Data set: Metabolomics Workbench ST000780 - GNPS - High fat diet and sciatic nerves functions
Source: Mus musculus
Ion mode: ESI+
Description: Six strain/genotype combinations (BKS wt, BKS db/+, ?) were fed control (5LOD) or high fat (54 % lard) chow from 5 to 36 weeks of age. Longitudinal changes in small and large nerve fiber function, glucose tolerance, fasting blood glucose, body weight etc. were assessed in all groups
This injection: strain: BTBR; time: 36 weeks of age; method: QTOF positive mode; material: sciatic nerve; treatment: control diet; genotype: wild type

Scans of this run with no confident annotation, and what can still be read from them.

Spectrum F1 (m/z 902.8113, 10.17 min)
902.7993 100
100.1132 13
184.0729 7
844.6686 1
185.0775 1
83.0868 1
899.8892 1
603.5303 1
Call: Fragments with one fitting formula: 100.1132 C6H14N+, 83.0868 C6H11+. No formula scored well. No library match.

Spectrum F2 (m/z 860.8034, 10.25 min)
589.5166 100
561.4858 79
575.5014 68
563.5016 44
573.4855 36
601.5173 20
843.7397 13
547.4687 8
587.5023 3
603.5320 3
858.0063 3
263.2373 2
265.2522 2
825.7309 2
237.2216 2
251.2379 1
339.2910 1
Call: Best ion formula, uncertain: C55H106NO5+.
Assigned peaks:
561.4858: C36H65O4+
563.5016: C36H67O4+
575.5014: C37H67O4+

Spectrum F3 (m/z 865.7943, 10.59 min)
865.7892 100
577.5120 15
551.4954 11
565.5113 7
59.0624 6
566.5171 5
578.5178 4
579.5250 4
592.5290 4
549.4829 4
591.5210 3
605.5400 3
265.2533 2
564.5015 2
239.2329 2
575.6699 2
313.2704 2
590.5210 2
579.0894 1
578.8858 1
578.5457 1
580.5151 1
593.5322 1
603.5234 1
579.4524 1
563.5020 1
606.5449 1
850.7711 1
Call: No formula scored well. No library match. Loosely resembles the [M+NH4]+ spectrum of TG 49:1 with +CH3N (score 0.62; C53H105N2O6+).

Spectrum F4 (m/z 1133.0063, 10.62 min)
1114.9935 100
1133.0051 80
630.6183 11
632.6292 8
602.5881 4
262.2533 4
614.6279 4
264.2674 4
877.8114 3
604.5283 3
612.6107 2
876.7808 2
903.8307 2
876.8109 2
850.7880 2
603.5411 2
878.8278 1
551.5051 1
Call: Likely the lipid HexCer 64:3;O3 (C70H133NO9, [M+H]+).
Assigned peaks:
630.6183: C42H80NO2+
1114.9935: C70H132NO8+ (H2O lost)
1133.0051: precursor

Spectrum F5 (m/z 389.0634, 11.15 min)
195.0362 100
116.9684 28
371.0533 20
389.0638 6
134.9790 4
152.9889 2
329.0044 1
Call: Possibly a dimer of the ion at 195.0362. Neutral losses: H2O to 371.0533. No formula scored well. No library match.

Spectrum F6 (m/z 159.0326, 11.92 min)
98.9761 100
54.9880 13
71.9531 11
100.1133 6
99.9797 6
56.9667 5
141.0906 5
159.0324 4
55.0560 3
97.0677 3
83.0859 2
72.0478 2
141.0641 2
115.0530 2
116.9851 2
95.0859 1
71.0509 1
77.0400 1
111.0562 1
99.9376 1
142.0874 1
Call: Reads as inorganic or metal-containing ion.

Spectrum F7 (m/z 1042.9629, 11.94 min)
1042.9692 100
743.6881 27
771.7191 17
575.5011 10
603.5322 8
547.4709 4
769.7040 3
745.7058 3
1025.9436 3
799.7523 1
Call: Best ion formula, uncertain: C67H126NO6+. The selected precursor is its M+2 isotope peak.

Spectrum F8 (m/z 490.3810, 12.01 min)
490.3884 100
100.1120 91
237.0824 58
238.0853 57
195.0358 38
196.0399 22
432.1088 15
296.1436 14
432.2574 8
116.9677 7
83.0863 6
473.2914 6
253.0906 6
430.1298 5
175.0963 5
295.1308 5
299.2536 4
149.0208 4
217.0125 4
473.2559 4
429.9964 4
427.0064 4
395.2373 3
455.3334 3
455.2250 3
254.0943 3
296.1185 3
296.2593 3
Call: Fragments with one fitting formula: 100.1120 C6H14N+, 83.0863 C6H11+. No formula scored well. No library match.

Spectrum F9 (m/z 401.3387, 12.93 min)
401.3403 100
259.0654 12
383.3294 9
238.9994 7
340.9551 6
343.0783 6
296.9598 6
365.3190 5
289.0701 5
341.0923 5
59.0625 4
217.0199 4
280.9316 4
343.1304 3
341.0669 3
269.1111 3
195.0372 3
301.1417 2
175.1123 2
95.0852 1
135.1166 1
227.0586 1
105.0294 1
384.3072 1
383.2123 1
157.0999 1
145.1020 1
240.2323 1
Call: Best ion formula, uncertain: C27H45O2+. This spectrum alone may not be enough to confirm it.

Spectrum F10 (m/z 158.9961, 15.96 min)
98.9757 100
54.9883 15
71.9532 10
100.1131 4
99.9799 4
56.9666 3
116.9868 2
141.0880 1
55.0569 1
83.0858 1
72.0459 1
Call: Reads as inorganic or metal-containing ion.

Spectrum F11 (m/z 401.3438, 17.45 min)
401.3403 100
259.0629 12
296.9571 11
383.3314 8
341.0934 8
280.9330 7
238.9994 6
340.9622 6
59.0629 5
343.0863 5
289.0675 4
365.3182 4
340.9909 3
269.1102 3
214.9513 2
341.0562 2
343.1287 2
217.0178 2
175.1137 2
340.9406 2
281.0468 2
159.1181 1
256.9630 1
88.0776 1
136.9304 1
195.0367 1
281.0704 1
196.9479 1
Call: Best ion formula, uncertain: C27H45O2+.

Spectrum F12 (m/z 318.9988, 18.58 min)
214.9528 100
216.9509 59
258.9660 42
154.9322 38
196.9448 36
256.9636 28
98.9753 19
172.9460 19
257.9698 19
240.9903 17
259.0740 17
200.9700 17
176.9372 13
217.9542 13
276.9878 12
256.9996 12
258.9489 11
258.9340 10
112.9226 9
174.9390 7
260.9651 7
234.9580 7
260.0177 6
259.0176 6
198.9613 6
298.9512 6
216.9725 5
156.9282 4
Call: Reads as inorganic or metal-containing ion.

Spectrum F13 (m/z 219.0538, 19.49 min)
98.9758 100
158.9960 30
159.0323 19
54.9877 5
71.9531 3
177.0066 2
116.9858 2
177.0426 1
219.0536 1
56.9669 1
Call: Reads as metal adduct ion.
